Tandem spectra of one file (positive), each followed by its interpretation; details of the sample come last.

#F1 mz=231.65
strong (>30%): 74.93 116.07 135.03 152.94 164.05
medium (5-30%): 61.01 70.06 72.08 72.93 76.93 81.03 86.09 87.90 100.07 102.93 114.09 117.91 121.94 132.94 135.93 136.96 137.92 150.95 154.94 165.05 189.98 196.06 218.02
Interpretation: Likely inorganic or metal-containing ion. This scan alone may not settle the call. tR 807 s.

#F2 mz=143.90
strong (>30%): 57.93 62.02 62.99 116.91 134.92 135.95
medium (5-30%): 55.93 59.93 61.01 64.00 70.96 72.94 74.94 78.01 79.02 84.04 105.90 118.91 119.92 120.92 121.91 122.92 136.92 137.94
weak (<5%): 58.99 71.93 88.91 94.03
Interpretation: Likely inorganic or metal-containing ion. tR 819 s.

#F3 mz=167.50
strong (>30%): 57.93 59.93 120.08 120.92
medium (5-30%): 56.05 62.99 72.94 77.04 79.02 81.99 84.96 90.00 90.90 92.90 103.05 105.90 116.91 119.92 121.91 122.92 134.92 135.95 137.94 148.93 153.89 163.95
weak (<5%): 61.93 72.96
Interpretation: Likely inorganic or metal-containing ion. tR 824 s.

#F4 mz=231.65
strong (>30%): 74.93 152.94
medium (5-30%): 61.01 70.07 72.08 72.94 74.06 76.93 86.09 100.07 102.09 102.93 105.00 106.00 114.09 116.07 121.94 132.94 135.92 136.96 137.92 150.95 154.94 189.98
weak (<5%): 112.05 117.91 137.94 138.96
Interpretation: Likely inorganic or metal-containing ion. tR 830 s.

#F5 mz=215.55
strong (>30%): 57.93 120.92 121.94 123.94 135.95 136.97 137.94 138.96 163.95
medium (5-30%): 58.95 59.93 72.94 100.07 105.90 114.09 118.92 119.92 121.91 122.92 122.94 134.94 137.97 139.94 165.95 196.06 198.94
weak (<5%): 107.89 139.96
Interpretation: Likely inorganic or metal-containing ion. tR 833 s.

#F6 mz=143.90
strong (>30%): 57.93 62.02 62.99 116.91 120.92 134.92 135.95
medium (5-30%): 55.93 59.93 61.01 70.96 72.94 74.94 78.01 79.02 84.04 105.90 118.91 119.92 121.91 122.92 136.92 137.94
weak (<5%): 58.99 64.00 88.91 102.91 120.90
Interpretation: Likely inorganic or metal-containing ion. tR 844 s.

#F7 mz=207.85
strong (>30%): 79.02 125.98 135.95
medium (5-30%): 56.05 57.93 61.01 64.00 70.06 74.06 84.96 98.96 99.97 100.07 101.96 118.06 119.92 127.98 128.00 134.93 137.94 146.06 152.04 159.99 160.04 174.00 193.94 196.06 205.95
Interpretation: Likely inorganic or metal-containing ion. tR 859 s.

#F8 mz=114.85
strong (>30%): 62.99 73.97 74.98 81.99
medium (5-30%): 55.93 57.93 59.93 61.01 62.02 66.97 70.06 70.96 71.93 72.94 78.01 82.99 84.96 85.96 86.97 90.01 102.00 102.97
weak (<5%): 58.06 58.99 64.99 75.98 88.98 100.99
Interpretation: Likely inorganic or metal-containing ion. This scan alone may not settle the call. tR 862 s.

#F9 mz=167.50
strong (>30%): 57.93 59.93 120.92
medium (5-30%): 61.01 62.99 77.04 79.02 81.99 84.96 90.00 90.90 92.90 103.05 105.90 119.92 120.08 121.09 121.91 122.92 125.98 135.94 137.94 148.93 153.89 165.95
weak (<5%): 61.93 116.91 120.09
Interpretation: Likely inorganic or metal-containing ion. tR 862 s.

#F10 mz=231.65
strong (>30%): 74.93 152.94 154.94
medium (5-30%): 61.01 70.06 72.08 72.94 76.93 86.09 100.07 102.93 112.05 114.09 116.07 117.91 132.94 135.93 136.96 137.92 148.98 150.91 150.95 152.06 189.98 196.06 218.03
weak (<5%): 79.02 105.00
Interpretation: Likely inorganic or metal-containing ion. tR 866 s.

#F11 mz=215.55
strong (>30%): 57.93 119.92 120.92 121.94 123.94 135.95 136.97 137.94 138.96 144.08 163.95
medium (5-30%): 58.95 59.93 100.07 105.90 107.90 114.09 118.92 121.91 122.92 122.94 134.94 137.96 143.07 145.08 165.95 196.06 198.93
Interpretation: Likely inorganic or metal-containing ion. tR 900 s.

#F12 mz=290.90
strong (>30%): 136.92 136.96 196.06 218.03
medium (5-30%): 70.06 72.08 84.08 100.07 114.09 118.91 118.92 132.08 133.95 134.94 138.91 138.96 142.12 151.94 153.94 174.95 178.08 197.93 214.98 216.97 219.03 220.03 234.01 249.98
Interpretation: Likely inorganic or metal-containing ion. tR 900 s.

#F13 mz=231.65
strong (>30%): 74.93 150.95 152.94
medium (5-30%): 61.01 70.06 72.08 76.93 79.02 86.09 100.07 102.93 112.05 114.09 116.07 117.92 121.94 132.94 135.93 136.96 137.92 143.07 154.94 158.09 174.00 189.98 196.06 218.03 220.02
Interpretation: Likely inorganic or metal-containing ion. tR 912 s.

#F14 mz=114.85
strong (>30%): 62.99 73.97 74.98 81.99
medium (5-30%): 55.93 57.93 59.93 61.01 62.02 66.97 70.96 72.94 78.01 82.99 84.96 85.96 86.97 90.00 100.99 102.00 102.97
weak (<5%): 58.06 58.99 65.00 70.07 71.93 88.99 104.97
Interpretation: Likely inorganic or metal-containing ion. This scan alone may not settle the call. tR 915 s.

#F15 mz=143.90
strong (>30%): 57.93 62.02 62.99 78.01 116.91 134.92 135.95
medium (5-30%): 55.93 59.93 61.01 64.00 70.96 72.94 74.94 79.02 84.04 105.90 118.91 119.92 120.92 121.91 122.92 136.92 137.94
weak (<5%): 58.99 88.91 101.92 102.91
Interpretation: Likely inorganic or metal-containing ion. tR 916 s.

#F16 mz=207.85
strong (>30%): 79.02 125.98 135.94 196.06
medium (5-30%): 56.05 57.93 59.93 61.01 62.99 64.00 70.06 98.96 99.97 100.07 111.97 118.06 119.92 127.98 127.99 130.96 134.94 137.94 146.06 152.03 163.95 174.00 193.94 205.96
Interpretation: Likely inorganic or metal-containing ion. tR 917 s.

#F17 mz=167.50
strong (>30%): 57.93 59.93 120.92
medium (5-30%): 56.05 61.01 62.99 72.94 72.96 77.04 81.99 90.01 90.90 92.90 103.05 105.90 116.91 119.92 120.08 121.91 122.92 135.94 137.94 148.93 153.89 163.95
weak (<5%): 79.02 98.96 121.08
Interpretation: Likely inorganic or metal-containing ion. tR 936 s.

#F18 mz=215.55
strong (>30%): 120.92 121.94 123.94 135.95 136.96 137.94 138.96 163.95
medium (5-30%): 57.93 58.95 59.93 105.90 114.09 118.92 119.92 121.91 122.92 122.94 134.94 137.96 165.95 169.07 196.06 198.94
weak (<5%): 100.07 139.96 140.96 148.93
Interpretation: Likely inorganic or metal-containing ion. tR 964 s.

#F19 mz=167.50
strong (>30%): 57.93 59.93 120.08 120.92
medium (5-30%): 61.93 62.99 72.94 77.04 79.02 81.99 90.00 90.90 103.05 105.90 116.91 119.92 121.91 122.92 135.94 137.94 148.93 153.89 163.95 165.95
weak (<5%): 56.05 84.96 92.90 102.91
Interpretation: Likely inorganic or metal-containing ion. tR 967 s.

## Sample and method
Sample origin: Brachypodium distachyon
Acquired on: TripleTOF 6600
Preparation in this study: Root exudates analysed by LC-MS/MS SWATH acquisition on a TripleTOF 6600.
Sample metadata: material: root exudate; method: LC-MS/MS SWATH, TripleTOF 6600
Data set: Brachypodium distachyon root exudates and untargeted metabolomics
